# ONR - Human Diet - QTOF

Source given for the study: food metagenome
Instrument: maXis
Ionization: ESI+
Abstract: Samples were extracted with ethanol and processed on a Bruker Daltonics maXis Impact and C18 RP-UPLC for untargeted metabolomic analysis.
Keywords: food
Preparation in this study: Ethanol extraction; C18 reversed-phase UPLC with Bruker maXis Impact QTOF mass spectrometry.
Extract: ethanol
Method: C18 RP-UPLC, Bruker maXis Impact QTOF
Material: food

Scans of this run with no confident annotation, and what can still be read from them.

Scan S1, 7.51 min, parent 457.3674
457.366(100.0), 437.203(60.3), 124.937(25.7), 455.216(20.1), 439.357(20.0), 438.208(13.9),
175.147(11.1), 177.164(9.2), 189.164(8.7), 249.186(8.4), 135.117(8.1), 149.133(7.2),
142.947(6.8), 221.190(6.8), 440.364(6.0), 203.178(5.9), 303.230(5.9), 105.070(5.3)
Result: C30H49O3+; most likely C30H48O3 as [M+H]+. No structure assigned.

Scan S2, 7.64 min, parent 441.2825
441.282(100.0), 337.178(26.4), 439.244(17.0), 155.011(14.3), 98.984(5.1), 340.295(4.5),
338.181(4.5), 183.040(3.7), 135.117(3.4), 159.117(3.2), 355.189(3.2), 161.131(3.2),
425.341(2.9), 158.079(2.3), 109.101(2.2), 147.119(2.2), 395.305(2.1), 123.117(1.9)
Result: By mass alone: 159.117 C12H15+, 135.117 C10H15+, 123.117 C9H15+, 109.101 C8H13+.

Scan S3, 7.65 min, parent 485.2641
485.264(100.0) <precursor>, 148.997(35.7) <C2H7NaO4P+>, 341.305(20.3) <C21H41O3+ (loss of C2H2NaO4P)>, 337.273(20.0) <C21H37O3+ (loss of C2H6NaO4P)>, 377.265(15.8) <C21H38NaO4+ (loss of C2H5O3P)>, 342.308(7.8),
483.339(6.8), 439.219(6.6), 223.036(6.5), 338.284(6.2), 467.257(5.6), 176.992(5.4) <C3H7NaO5P+>,
359.254(5.1), 109.101(4.4) <C8H13+>, 310.311(3.9), 378.268(3.2), 149.131(2.9), 483.380(2.9)
Result: Tentatively CCCCCC=CCC=CCCCCCCCC(=O)OCC(O)COP(=O)(O)OCC or a related isomer (C23H43O7P, [M+Na]+). Estimated probability 0.53.
Possible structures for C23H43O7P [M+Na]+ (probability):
CCCCCC=CCC=CCCCCCCCC(=O)OCC(O)COP(=O)(O)OCC, p=0.53
CCCCCC=CCC=CCCCCCCCC(=O)OC(CO)COP(=O)(O)OCC (in silico), p=0.05
something else, p=0.42
